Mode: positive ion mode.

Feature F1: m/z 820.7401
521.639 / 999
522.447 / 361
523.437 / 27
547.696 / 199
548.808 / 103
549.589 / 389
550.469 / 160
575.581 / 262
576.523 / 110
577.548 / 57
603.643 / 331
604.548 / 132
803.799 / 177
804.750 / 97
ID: Best ion formula, uncertain: C51H98NO6+. A better scan would help confirm this. Observed at 1628 s.

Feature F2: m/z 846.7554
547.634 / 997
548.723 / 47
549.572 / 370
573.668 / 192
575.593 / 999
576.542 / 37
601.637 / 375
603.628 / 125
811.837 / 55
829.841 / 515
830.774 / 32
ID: Ion formula C53H100NO6+; adduct and structure open. A better scan would help confirm this. Observed at 1630 s.

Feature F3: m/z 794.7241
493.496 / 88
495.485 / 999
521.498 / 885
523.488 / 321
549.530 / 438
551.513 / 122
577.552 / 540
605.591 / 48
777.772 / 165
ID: Best ion formula, uncertain: C49H96NO6+. A better scan would help confirm this. Observed at 1636 s.

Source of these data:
Instrument: LTQ Velos ETD
Run type: pooled QC
Method: LC-MS/MS lipidomics, positive mode
Title: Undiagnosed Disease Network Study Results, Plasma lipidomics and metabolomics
